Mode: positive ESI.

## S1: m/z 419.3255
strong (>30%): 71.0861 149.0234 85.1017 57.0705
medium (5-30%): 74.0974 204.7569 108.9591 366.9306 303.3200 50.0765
Small ions: 85.1017 C6H13+, 71.0861 C5H11+, 57.0705 C4H9+. No confident formula. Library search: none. Elutes at 10.4 min.

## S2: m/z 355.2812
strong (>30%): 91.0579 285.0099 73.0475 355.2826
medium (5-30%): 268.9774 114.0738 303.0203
Likely siloxane background ion. This scan alone may not settle the call. Estimated probability 0.93. Elutes at 10.6 min.

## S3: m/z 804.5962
strong (>30%): 89.0601 [C4H9O2+] 133.0860 [C6H13O3+] 217.1031
medium (5-30%): 303.3244 87.0446 [C4H7O2+] 177.1118 [C8H17O4+] 73.0289 [C3H5O2+] 149.8849 145.1690 513.6004 110.1501
weak (<5%): 72.0220 196.9417 202.9254
Tentatively CCCCCCCCCCCCOCCOCCOCCOCCOP(=O)(O)OCCOCCOCCOCCOCCCCCCCCCCCC or a related isomer (C40H83O12P, [M+NH4]+). Estimated probability 0.59. Elutes at 10.8 min.

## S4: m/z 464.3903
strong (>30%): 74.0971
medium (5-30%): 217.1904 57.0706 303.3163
Small ions: 74.0971 C4H12N+, 57.0706 C4H9+. Candidate ion formulas, none certain: C32H50NO+ (42% of fragment height). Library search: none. Elutes at 10.8 min.

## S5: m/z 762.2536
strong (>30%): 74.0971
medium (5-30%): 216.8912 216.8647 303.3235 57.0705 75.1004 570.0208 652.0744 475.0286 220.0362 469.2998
Small ions: 74.0971 C4H12N+, 57.0705 C4H9+. No confident formula. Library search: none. Elutes at 11.0 min.

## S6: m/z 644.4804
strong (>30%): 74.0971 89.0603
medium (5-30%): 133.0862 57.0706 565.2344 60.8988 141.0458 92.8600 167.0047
Small ions: 133.0862 C6H13O3+, 89.0603 C4H9O2+, 74.0971 C4H12N+. No confident formula. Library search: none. Elutes at 11.0 min.

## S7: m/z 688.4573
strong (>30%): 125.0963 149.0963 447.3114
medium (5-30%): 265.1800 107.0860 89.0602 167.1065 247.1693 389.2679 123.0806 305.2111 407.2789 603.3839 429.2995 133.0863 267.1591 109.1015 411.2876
Small ions: 149.0963 C10H13O+, 133.0863 C6H13O3+, 125.0963 C8H13O+, 123.0806 C8H11O+, 109.1015 C8H13+, 107.0860 C8H11+, 89.0602 C4H9O2+. Candidate ion formulas, none certain: C35H66N3O8S+ (96% of fragment height). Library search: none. Elutes at 11.0 min.

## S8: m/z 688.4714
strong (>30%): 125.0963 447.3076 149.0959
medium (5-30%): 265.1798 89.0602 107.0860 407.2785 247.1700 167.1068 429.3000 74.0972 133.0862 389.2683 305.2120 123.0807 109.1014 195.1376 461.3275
Small ions: 133.0862 C6H13O3+, 125.0963 C8H13O+, 123.0807 C8H11O+, 109.1014 C8H13+, 107.0860 C8H11+, 89.0602 C4H9O2+. No confident formula. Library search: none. Elutes at 11.0 min.

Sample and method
Acquired on: Q Exactive HF
Preparation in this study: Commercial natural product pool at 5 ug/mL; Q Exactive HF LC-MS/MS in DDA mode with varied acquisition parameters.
Method: DDA, MS2 resolution 15K
Dose: 5 ug/mL
Material: commercial natural products pool
Dataset: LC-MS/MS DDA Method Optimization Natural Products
